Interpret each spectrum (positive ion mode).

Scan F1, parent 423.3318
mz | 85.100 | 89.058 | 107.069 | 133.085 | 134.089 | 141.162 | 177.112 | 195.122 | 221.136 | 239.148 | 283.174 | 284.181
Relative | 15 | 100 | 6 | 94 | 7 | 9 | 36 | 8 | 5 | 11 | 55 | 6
label | C6H13+ | C4H9O2+ | - | C6H13O3+ | - | - | C8H17O4+ | C8H19O5+ | C10H21O5+ | C10H23O6+ loss of C12H24O | C12H27O7+ loss of C10H20 | -
Annotation: [M+H]+ of C22H46O7; a weak lead is CCCCCCCCCCOCCOCCOCCOCCOCCOCCO or something close to it. Likely class: Organooxygen compounds. Estimated probability 0.63. Observed at 4.7 min.
Structure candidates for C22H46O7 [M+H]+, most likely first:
- CCCCCCCCCCOCCOCCOCCOCCOCCOCCO: 0.63
- CCCCCC(CCC)COCCOCCOCCOCCOCCOCCO: 0.05
- something else: 0.32

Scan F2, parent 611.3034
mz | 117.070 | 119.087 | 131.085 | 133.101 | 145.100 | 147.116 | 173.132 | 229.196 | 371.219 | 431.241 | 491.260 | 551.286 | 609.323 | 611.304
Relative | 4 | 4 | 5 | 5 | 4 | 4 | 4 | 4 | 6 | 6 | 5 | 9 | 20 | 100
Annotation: Fragments with one fitting formula: 173.132 C13H17+, 147.116 C11H15+, 145.100 C11H13+, 133.101 C10H13+, 131.085 C10H11+, 117.070 C9H9+. Observed at 4.8 min.

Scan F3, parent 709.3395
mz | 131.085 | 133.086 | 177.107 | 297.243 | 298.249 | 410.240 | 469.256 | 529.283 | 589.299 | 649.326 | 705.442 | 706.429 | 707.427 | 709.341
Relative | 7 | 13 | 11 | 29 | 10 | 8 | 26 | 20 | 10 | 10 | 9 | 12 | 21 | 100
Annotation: Fragments with one fitting formula: 133.086 C6H13O3+, 131.085 C10H11+. Possible markers: 133.086 (polyethylene glycol unit). Observed at 4.8 min.

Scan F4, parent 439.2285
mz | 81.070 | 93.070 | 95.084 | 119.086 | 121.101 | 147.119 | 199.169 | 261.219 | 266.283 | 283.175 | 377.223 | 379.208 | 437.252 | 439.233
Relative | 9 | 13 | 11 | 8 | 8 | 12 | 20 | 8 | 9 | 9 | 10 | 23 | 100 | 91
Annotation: Fragments with one fitting formula: 121.101 C9H13+, 119.086 C9H11+, 93.070 C7H9+, 81.070 C6H9+. Observed at 4.6 min.

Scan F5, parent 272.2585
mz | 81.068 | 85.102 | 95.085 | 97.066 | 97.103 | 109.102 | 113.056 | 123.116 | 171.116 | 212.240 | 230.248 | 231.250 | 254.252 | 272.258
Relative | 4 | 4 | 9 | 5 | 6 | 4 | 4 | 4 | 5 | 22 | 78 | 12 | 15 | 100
label | - | - | C7H11+ loss of C9H23NO2 | - | - | - | - | C9H15+ loss of C7H19NO2 | - | - | C14H32NO+ loss of C2H2O | - | - | precursor
Annotation: Ion C16H34NO2+, likely [M+H]+ of C16H33NO2; structure open. A better scan would help confirm this. Estimated probability 0.71. Observed at 4.9 min.
Structure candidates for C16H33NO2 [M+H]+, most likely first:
- N-dodecyl-N-(2-hydroxyethyl)acetamide, CCCCCCCCCCCCN(CCO)C(C)=O: 0.18
- something else: 0.82

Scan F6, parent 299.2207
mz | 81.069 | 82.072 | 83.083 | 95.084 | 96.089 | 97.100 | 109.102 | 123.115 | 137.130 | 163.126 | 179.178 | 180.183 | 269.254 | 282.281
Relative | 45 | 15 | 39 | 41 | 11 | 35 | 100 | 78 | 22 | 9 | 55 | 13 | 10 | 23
label | C6H9+ | - | - | C7H11+ | - | C7H13+ | - | C9H15+ loss of C8H16O4 | - | - | C13H23+ loss of C4H8O4 | - | - | -
Annotation: Best ion formula, uncertain: C17H31O4+. A better scan would help confirm this. Estimated probability 0.81. Observed at 5.0 min.

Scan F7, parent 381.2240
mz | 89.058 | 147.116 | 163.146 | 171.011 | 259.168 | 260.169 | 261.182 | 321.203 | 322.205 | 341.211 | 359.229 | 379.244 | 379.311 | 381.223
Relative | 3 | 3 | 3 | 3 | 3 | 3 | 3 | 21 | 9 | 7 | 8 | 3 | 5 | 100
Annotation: Best ion formula, uncertain: C19H34NaO6+. Observed at 4.9 min.

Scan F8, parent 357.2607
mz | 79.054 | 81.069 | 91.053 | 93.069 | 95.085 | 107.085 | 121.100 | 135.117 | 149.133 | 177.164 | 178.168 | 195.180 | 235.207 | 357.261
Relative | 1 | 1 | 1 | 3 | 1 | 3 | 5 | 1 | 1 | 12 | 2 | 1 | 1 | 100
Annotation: Ion formula C18H38NaO5+; adduct and structure open. Another ion of the same compound would help confirm this. Observed at 4.7 min.

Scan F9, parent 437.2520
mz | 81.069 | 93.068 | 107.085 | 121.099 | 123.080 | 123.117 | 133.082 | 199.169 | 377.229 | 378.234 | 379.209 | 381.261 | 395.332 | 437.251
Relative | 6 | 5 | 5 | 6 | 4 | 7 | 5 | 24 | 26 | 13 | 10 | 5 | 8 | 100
label | C6H9+ | - | C8H11+ | - | C8H11O+ | - | - | C12H23O2+ | C20H34NaO5+ loss of C2H4O2 | - | - | - | - | precursor
Annotation: Best ion formula, uncertain: C22H38NaO7+. A better scan would help confirm this. Estimated probability 0.71. Observed at 4.7 min.

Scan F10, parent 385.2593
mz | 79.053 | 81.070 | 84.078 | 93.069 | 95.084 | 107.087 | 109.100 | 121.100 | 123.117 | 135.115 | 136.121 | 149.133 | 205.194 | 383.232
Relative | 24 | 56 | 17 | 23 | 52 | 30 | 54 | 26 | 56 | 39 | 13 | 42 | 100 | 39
label | C6H7+ | C6H9+ | - | C7H9+ | C7H11+ | - | C8H13+ | C9H13+ | C9H15+ | C10H15+ | - | - | C15H25+ loss of C6H12O6 | -
Annotation: Ion C21H37O6+, likely [M+H]+ of C21H36O6; structure open. Estimated probability 0.74. Observed at 5.0 min.

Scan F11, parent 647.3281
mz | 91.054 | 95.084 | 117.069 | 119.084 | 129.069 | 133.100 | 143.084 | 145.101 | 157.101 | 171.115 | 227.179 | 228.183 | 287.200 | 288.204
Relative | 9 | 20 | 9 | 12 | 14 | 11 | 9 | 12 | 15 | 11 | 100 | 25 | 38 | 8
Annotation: Fragments with one fitting formula: 157.101 C12H13+, 145.101 C11H13+, 133.100 C10H13+, 129.069 C10H9+, 117.069 C9H9+, 91.054 C7H7+. Observed at 4.6 min.

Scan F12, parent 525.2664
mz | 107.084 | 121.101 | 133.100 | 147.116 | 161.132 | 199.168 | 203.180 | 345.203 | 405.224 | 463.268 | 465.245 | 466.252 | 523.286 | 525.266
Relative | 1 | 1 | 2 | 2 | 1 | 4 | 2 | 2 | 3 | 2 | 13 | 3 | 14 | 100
label | C8H11+ | C9H13+ | C10H13+ | C11H15+ | C12H17+ | C12H23O2+ | - | C19H30NaO4+ loss of C6H12O6 | - | - | - | - | - | precursor
Annotation: Ion C25H42NaO10+, likely [M+Na]+ of C25H42O10; structure open. Another ion of the same compound would help confirm this. Estimated probability 0.90. Observed at 4.6 min.

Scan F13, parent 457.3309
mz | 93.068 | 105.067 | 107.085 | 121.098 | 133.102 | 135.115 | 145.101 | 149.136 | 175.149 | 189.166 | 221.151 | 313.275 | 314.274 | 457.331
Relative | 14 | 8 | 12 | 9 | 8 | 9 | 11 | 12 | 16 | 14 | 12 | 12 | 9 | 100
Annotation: Best ion formula, uncertain: C29H45O4+. Observed at 4.8 min.

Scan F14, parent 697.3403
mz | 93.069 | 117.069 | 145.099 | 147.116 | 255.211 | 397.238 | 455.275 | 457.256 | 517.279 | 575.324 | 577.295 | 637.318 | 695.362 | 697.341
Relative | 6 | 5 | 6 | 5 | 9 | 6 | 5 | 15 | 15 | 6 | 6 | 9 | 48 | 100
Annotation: Losses from the precursor: C2H4O2 to 637.318. Fragments with one fitting formula: 147.116 C11H15+, 117.069 C9H9+, 93.069 C7H9+. Observed at 4.9 min.

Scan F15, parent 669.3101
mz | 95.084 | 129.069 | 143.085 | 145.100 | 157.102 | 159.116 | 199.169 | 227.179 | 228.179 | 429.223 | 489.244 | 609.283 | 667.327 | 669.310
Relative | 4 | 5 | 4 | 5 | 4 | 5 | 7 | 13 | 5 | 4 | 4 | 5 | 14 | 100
label | C7H11+ | C10H9+ | C11H11+ | C11H13+ | - | C12H15+ | C12H23O2+ | C17H23+ | - | C23H34NaO6+ | C25H38NaO8+ loss of C6H12O6 | C29H46NaO12+ loss of C2H4O2 | - | precursor
Annotation: Best ion formula, uncertain: C31H50NaO14+. A better scan would help confirm this. Estimated probability 0.68. Observed at 4.5 min.

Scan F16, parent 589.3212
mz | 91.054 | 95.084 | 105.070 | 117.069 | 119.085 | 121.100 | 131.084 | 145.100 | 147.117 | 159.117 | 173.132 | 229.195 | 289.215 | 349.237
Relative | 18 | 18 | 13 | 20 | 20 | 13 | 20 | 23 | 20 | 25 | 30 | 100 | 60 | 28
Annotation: Fragments with one fitting formula: 173.132 C13H17+, 159.117 C12H15+, 145.100 C11H13+, 131.084 C10H11+, 121.100 C9H13+, 119.085 C9H11+, 117.069 C9H9+, 105.070 C8H9+, 95.084 C7H11+, 91.054 C7H7+. Possible markers: 91.054 (benzyl or tropylium). Observed at 4.8 min.

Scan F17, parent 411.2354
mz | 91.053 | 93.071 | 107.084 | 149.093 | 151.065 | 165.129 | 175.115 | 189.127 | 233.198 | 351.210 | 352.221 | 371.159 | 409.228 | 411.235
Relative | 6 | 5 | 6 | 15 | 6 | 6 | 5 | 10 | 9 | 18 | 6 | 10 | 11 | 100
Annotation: Fragments with one fitting formula: 107.084 C8H11+, 91.053 C7H7+. Possible markers: 91.053 (benzyl or tropylium). Observed at 4.6 min.

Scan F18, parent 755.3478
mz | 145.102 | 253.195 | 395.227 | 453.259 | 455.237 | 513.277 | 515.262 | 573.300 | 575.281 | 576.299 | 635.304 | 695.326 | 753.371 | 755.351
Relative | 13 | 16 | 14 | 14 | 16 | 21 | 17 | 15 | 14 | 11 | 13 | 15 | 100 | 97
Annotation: Losses from the precursor: C2H4O2 to 695.326, C6H12O6 to 575.281. Observed at 4.6 min.

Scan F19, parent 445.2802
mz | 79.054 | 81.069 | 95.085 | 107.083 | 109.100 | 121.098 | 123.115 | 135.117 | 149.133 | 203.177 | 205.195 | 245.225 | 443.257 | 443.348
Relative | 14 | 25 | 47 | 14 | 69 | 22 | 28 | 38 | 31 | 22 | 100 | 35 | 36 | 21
label | C6H7+ | C6H9+ | C7H11+ | - | C8H13+ | - | C9H15+ | - | - | - | C15H25+ | C18H29+ | - | -
Annotation: Ion C23H41O8+, likely [M+H]+ of C23H40O8; structure open. Estimated probability 0.89. Observed at 5.0 min.

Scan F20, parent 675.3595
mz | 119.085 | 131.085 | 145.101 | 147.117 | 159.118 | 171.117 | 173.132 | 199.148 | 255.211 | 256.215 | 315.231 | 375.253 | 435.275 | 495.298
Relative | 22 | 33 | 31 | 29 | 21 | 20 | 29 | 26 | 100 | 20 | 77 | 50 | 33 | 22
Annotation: Fragments with one fitting formula: 173.132 C13H17+, 147.117 C11H15+, 145.101 C11H13+, 131.085 C10H11+, 119.085 C9H11+. Observed at 4.9 min.

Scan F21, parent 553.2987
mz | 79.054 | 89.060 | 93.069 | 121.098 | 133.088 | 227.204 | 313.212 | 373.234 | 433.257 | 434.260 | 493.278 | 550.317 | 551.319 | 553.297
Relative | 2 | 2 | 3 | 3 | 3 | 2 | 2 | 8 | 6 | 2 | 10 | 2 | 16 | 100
label | C6H7+ | C4H9O2+ | C7H9+ | - | - | - | C19H30NaO2+ | C21H34NaO4+ loss of C6H12O6 | C25H37O6+ loss of C2H9NaO4 | - | C27H41O8+ loss of H5NaO2 | - | - | precursor
Annotation: Ion C27H46NaO10+, likely [M+Na]+ of C27H46O10; structure open. Another ion of the same compound would help confirm this. Estimated probability 0.82. Observed at 5.1 min.

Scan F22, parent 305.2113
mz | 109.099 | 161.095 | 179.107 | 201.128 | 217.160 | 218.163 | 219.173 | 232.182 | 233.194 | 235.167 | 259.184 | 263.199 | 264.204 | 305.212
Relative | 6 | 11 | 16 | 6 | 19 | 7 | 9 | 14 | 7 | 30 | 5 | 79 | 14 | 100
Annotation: Losses from the precursor: C2H2O to 263.199. Tentative formulas, best first: C19H29O3+ 0.50. Under C19H29O3+: fragments: 263.199 C17H27O2+, 235.167 C15H23O2+, 219.173 C15H23O+, 161.095 C11H13O+. Observed at 4.8 min.

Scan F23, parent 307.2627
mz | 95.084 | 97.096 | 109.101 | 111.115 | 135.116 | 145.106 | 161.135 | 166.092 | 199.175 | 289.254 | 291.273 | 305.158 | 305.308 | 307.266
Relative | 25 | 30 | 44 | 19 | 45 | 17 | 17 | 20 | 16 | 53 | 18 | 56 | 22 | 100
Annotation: Fragments with one fitting formula: 135.116 C10H15+, 111.115 C8H15+, 109.101 C8H13+. Observed at 5.0 min.

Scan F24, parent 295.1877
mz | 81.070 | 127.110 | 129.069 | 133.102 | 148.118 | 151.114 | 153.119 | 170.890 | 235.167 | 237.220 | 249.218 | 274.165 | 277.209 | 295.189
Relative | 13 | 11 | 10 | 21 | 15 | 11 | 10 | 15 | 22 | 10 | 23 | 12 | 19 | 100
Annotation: Fragments with one fitting formula: 81.070 C6H9+. Observed at 5.1 min.

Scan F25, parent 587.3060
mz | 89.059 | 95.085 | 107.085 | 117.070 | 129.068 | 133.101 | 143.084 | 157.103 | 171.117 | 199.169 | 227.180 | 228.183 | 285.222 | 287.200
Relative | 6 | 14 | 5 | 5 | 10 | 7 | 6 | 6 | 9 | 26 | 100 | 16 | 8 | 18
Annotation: Fragments with one fitting formula: 171.117 C13H15+, 133.101 C10H13+, 117.070 C9H9+, 107.085 C8H11+, 95.085 C7H11+, 89.059 C4H9O2+. Observed at 4.6 min.

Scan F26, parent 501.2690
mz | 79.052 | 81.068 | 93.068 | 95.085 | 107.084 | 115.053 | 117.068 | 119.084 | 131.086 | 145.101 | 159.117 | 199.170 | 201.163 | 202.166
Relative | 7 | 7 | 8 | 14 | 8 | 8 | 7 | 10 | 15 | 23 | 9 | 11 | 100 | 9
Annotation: Fragments with one fitting formula: 145.101 C11H13+, 115.053 C9H7+, 107.084 C8H11+, 95.085 C7H11+. Observed at 4.4 min.

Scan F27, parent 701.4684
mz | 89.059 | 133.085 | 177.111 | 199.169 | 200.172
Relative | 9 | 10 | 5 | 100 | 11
label | C4H9O2+ | C6H13O3+ | C8H17O4+ | C12H23O2+ | -
Annotation: [M+H]+ of C34H68O14; a weak lead is CCCCCCCCCC(=O)OCCOCCOCCOCCOCCOCCOCCOCCOCCOCCOCCOCCO or something close to it. Likely class: Fatty Acyls. Estimated probability 0.52. Observed at 4.5 min.
Structure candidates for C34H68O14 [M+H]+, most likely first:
- CCCCCCCCCC(=O)OCCOCCOCCOCCOCCOCCOCCOCCOCCOCCOCCOCCO: 0.44
- something else: 0.56

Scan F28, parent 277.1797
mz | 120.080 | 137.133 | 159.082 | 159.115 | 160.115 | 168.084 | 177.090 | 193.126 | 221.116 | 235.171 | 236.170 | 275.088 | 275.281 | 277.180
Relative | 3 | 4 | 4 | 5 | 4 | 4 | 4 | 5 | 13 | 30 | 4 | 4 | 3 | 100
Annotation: Losses from the precursor: C4H8 to 221.116. Fragments with one fitting formula: 159.115 C12H15+. Observed at 4.9 min.

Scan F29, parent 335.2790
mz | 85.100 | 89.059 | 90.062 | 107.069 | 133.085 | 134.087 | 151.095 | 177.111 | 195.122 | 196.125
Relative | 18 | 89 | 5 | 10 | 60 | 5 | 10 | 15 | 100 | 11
label | - | - | - | C4H11O3+ | - | - | C6H15O4+ loss of C12H24O | - | C8H19O5+ loss of C10H20 | -
Annotation: [M+H]+ of C18H38O5; a weak lead is 2-[2-[2-(2-decoxyethoxy)ethoxy]ethoxy]ethanol, CCCCCCCCCCOCCOCCOCCOCCO or something close to it. Likely class: Organooxygen compounds. Estimated probability 0.56. Observed at 4.7 min.
Structure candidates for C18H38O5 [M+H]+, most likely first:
- 2-[2-[2-(2-decoxyethoxy)ethoxy]ethoxy]ethanol, CCCCCCCCCCOCCOCCOCCOCCO: 0.56
- 2-[2-[2-[2-(3-methylnonoxy)ethoxy]ethoxy]ethoxy]ethanol, CCCCCCC(C)CCOCCOCCOCCOCCO: 0.06
- 2-[2-[2-[2-(2-methylnonoxy)ethoxy]ethoxy]ethoxy]ethanol, CCCCCCCC(C)COCCOCCOCCOCCO: 0.03
- something else: 0.35

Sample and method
Organism: Homo sapiens
Mass spectrometer: maXis
Method: maXis QTOF LC-MS
Treatment: diet with more than 30 types of plants
Project: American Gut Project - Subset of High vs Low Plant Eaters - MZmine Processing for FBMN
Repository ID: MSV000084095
